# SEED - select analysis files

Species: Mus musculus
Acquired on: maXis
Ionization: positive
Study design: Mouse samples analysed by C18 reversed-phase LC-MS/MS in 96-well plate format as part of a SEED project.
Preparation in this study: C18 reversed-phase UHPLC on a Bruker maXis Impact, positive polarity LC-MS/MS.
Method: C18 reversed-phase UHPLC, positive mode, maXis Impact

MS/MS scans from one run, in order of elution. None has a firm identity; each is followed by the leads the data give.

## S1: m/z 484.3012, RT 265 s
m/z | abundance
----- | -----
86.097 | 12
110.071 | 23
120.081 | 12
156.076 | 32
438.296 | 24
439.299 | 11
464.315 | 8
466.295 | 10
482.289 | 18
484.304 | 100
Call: Precursor loses CH2O2 to 438.296. Low-mass fragments fit 156.076 C6H10N3O2+, 120.081 C8H10N+, 110.071 C5H8N3+. Formula: undetermined. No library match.

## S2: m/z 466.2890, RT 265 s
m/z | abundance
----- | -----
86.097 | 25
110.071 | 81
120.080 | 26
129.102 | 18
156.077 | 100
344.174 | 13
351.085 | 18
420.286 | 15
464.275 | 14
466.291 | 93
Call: Low-mass fragments fit 120.080 C8H10N+, 86.097 C5H12N+. Tentative formulas, best first: C24H40N3O6+ 0.36. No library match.

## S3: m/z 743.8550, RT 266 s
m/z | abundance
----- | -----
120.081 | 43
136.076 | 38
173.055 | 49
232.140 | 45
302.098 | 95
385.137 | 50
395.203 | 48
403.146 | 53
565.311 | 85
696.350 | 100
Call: Low-mass fragments fit 173.055 C6H9N2O4+, 136.076 C8H10NO+, 120.081 C8H10N+. Formula: undetermined. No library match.

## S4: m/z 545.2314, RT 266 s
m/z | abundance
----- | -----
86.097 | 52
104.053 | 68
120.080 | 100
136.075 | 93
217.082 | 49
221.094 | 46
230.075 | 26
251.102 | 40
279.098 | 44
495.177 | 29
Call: Low-mass fragments fit 120.080 C8H10N+, 86.097 C5H12N+. Formula: undetermined. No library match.

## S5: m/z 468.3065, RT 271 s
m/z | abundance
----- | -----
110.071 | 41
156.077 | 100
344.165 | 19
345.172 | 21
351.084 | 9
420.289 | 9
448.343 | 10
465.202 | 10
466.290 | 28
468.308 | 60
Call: Best ion formula, uncertain: C24H42N3O6+. Another ion of the same compound would help confirm this.
Assigned peaks: 110.071 C5H8N3+; 156.077 C6H10N3O2+; 468.308 C24H42N3O6+ precursor

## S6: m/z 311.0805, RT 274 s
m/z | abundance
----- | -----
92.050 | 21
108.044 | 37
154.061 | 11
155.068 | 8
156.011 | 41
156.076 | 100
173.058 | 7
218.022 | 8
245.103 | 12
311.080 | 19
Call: Likely Sulfadimethoxine, COc1cc(NS(=O)(=O)c2ccc(N)cc2)nc(OC)n1 (C12H14N4O4S, [M+H]+).
Candidates for C12H14N4O4S [M+H]+, with the chance of each: Sulfadimethoxine, COc1cc(NS(=O)(=O)c2ccc(N)cc2)nc(OC)n1: 79%; sulphamoprine, COc1cc(OC)nc(NS(=O)(=O)c2ccc(N)cc2)n1: 9%; Sulfadoxine, COc1ncnc(NS(=O)(=O)c2ccc(N)cc2)c1OC: 5%; other: 7%
Assigned peaks: 92.050 C6H6N+ (piece *c1ccc(N)cc1); 108.044 C6H6NO+; 154.061 C6H8N3O2+ (piece *Nc1cc(OC)nc(OC)n1); 156.011 C6H6NO2S+ (piece *S(=O)(=O)c1ccc(N)cc1); 156.076 C6H10N3O2+ (piece *Nc1cc(OC)nc(OC)n1); 218.022 C6H8N3O4S+ (piece *S(=O)(=O)Nc1cc(OC)nc(OC)n1); 245.103 C12H13N4O2+ (loss of H2O2S); 311.080 C12H15N4O4S+ precursor

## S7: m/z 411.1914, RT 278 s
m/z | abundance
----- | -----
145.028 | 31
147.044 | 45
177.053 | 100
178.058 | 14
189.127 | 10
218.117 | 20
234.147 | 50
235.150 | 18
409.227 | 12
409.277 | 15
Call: Ion C23H27N2O5+, likely [M+H]+ of C23H26N2O5; structure open.
Candidates for C23H26N2O5 [M+H]+, with the chance of each: COc1cc(C=CC(=O)NCCCCNC(=O)C=Cc2ccc(O)cc2)ccc1O: 51%; Coumaroyl feruloylputrescine, COc1cc(C=CC(=O)N(CCCCN)C(=O)C=Cc2ccc(O)cc2)ccc1O: 3%; other: 46%
Assigned peaks: 145.028 C9H5O2+; 147.044 C9H7O2+; 177.053 C10H9O3+; 189.127 C13H17O+; 218.117 C13H16NO2+; 234.147 C14H20NO2+

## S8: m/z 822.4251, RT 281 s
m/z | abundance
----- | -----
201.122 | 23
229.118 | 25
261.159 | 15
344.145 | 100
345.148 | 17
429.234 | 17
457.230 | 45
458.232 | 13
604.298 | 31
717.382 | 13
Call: Ion C38H60N7O13+, likely [M+H]+ of C38H59N7O13; structure open.
Assigned peaks: 201.122 C9H17N2O3+; 229.118 C10H17N2O4+; 261.159 C15H21N2O2+; 717.382 C35H53N6O10+

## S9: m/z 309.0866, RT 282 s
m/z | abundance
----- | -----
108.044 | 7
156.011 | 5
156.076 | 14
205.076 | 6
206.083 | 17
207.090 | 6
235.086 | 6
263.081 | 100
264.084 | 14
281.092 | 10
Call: Likely Flazin, O=C(O)c1cc2c([nH]c3ccccc32)c(-c2ccc(CO)o2)n1 (C17H12N2O4, [M+H]+). Likely class: Harmala alkaloids.
Candidates for C17H12N2O4 [M+H]+, with the chance of each: Flazin, O=C(O)c1cc2c([nH]c3ccccc32)c(-c2ccc(CO)o2)n1: 80%; other: 20%
Assigned peaks: 108.044 C6H6NO+; 205.076 C14H9N2+; 206.083 C14H10N2+•; 235.086 C15H11N2O+ (loss of C2H2O3); 263.081 C16H11N2O2+ (loss of CH2O2); 281.092 C16H13N2O3+ (loss of CO)

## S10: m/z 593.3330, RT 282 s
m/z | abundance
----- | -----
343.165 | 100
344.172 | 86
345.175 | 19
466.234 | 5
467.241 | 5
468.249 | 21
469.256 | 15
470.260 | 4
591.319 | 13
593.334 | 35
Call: Ion C33H45N4O6+, likely [M+H]+ of C33H44N4O6; structure open.
Candidates for C33H44N4O6 [M+H]+, with the chance of each: CCC1=C(C)C(=O)NC1CC1=NC(=Cc2[nH]c(CC3NC(=O)C(CC)C3C)c(C)c2CCC(=O)O)C(CCC(=O)O)=C1C (in silico): 12%; CCC=C(C)C(Cc1[nH]c(C=C2N=C(CC3NC(=O)C(C)=C3CC)C(C)=C2CCC(=O)O)c(CCC(=O)O)c1C)NC=O: 4%; other: 84%
Assigned peaks: 343.165 C19H23N2O4+; 344.172 C19H24N2O4+•; 466.234 C26H32N3O5+; 467.241 C28H35O6+; 468.249 C26H34N3O5+; 469.256 C28H37O6+; 593.334 C33H45N4O6+ precursor

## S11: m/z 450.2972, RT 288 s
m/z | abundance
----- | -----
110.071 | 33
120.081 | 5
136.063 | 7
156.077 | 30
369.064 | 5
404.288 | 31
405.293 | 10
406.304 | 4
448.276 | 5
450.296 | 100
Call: Ion C24H40N3O5+, likely [M+H]+ of C24H39N3O5; structure open.
Assigned peaks: 110.071 C5H8N3+; 120.081 C8H10N+; 136.063 C7H8N2O+•; 156.077 C6H10N3O2+; 404.288 C23H38N3O3+ (loss of CH2O2); 406.304 C23H40N3O3+ (loss of CO2); 450.296 C24H40N3O5+ precursor

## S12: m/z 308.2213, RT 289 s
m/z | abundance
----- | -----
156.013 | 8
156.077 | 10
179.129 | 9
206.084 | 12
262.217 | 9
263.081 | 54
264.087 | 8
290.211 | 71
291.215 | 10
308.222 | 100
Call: Ion C18H30NO3+, likely [M+H]+ of C18H29NO3; structure open.

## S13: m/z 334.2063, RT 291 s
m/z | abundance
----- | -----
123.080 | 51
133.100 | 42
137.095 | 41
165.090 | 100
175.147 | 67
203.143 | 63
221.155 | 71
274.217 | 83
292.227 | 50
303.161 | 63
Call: Low-mass fragments fit 133.100 C10H13+, 123.080 C8H11O+. Formula: undetermined. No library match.

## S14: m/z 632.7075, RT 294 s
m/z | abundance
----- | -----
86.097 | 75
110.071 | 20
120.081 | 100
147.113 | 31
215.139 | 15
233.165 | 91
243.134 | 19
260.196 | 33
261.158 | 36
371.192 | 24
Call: Low-mass fragments fit 120.081 C8H10N+, 110.071 C5H8N3+, 86.097 C5H12N+. Formula: undetermined. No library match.

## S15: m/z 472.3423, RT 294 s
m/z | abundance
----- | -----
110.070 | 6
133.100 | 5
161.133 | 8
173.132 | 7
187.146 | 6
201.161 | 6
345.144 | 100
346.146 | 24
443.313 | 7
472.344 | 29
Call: Low-mass fragments fit 173.132 C13H17+, 161.133 C12H17+. Formula: undetermined. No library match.

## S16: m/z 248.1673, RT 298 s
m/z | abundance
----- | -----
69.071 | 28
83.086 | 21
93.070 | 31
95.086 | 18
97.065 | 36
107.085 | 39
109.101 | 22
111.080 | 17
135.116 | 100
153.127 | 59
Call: Tentative formulas, best first: C12H26NO2S+ 0.83. If C12H26NO2S+: peaks explained: 153.127 C10H17O+, 135.116 C10H15+, 111.080 C7H11O+, 109.101 C8H13+, 107.085 C8H11+, 97.065 C6H9O+, 95.086 C7H11+, 93.070 C7H9+. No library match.

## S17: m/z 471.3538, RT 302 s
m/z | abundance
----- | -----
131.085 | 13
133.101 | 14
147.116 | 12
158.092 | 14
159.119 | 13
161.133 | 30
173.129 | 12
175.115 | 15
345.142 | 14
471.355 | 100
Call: Best ion formula, uncertain: C24H47N4O5+. The call may need more than this one scan.
Assigned peaks: 131.085 C10H11+; 133.101 C10H13+; 147.116 C11H15+; 158.092 C6H12N3O2+; 161.133 C12H17+; 471.355 C24H47N4O5+ precursor

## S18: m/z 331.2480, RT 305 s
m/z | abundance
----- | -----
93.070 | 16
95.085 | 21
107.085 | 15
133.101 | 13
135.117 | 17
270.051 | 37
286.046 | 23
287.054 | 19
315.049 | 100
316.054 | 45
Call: Best ion formula, uncertain: C18H35O5+.

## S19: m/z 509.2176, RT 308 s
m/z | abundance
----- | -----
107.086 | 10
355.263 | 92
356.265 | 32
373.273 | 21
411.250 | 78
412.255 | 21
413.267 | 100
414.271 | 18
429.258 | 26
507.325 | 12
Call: Ion C24H38NaO8S+, likely [M+Na]+ of C24H38O8S; structure open. A better scan would help confirm this.
Candidates for C24H38O8S [M+Na]+, with the chance of each: CC(CCC(=O)O)C1CCC2C3C(O)CC4CC(OS(=O)(=O)O)CCC4(C)C3CC(=O)C12C (in silico): 12%; CC(CCC(=O)O)C1CCC2C3C(OS(=O)(=O)O)CC4CC(=O)CCC4(C)C3CC(O)C12C: 11%; CC(CCC(=O)O)C1CCC2C3C(=O)CC4CC(O)CCC4(C)C3CC(OS(=O)(=O)O)C12C (in silico): 3%; other: 74%
Assigned peaks: 411.250 C24H36NaO4+ (loss of H2O4S); 413.267 C24H38NaO4+ (loss of O4S); 429.258 C24H38NaO5+ (loss of SO3)

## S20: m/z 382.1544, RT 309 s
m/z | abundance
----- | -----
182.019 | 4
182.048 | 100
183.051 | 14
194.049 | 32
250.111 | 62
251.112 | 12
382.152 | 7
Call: Likely CSc1nc(NCC=C(C)C)c2ncn(C3OC(CO)C(O)C3O)c2n1 (C16H23N5O4S, [M+H]+). Likely class: Purine nucleosides.
Candidates for C16H23N5O4S [M+H]+, with the chance of each: CSc1nc(NCC=C(C)C)c2ncn(C3OC(CO)C(O)C3O)c2n1: 74%; other: 26%
Assigned peaks: 182.019 C6H4N3O4+; 194.049 C7H8N5S+; 250.111 C11H16N5S+ (piece *n1cnc2c(NCC=C(C)C)nc(SC)nc21); 382.152 C16H24N5O4S+ precursor

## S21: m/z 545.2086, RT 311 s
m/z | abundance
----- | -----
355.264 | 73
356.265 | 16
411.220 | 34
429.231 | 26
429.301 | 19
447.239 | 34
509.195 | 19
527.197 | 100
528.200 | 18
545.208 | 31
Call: Precursor loses H2O to 527.197. Tentative formulas, best first: C23H37N4O7S2+ 0.08. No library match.

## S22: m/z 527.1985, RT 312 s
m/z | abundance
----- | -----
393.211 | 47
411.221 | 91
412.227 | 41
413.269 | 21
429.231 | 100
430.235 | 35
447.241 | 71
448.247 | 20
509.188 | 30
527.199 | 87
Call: Precursor loses H2O to 509.188, SO3 to 447.241. Formula: undetermined. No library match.

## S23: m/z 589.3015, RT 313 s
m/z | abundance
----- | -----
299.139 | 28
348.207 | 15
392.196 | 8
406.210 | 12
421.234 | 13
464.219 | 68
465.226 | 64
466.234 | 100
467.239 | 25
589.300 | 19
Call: Ion C33H41N4O6+, likely [M+H]+ of C33H40N4O6; structure open. Likely class: Tetrapyrroles and derivatives.
Candidates for C33H40N4O6 [M+H]+, with the chance of each: CC=C1C(=CC2=NC(=Cc3[nH]c(CC4NC(=O)C(CC)=C4C)c(C)c3CCC(=O)O)C(CCC(=O)O)=C2C)NC(=O)C1C (in silico): 13%; other: 87%
Assigned peaks: 299.139 C17H19N2O3+; 348.207 C22H26N3O+; 392.196 C23H26N3O3+; 406.210 C24H28N3O3+; 465.226 C28H33O6+; 466.234 C26H32N3O5+; 589.300 C33H41N4O6+ precursor

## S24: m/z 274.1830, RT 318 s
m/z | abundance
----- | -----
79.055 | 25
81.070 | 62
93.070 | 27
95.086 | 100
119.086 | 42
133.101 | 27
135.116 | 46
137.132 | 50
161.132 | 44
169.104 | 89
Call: Best ion formula, uncertain: C14H28NO2S+.
Assigned peaks: 79.055 C6H7+; 81.070 C6H9+; 93.070 C7H9+; 95.086 C7H11+; 119.086 C9H11+; 133.101 C10H13+; 135.116 C10H15+; 137.132 C10H17+; 161.132 C12H17+; 169.104 C10H17S+

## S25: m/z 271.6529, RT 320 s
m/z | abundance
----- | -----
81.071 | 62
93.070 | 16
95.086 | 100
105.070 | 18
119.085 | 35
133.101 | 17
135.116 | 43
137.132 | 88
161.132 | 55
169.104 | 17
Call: Formula: undetermined. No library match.

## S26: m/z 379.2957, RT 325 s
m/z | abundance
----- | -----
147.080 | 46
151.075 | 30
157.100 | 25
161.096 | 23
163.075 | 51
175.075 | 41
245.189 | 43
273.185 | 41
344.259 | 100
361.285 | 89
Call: Best ion formula, uncertain: C22H39N2O3+.
Assigned peaks: 147.080 C10H11O+; 151.075 C9H11O2+; 161.096 C11H13O+; 163.075 C10H11O2+; 175.075 C11H11O2+; 245.189 C17H25O+; 344.259 C22H34NO2+ (loss of H2O + NH3); 361.285 C22H37N2O2+ (loss of H2O)

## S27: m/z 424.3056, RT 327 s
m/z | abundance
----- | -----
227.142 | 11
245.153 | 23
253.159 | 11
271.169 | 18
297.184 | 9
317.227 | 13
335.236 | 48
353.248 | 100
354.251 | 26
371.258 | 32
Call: Tentatively 7-Ketodeoxycholic acid, CC(CCC(=O)O)C1CCC2C3C(=O)CC4CC(O)CCC4(C)C3CC(O)C12C (C24H38O5, [M+NH4]+). Likely class: Steroids and steroid derivatives.
Candidates for C24H38O5 [M+NH4]+, with the chance of each: 7-Ketodeoxycholic acid, CC(CCC(=O)O)C1CCC2C3C(=O)CC4CC(O)CCC4(C)C3CC(O)C12C: 66%; other: 34%
Assigned peaks: 227.142 C16H19O+; 335.236 C24H31O+ (loss of H11NO4); 353.248 C24H33O2+ (loss of H9NO3); 371.258 C24H35O3+ (loss of 2 H2O + NH3)

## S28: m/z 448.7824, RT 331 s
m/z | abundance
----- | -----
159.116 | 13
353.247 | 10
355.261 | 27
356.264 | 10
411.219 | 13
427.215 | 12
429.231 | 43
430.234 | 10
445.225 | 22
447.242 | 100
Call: Low-mass fragments fit 159.116 C12H15+. Formula: undetermined. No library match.

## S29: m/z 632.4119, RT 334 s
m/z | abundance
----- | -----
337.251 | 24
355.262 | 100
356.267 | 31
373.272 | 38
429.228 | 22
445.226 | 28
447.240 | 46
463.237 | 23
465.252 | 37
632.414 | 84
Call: Formula: undetermined. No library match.

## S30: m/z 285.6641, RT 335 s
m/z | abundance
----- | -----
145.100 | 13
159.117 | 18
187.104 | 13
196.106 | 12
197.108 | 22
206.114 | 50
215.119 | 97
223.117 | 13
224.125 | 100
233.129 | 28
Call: Formula: undetermined. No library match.
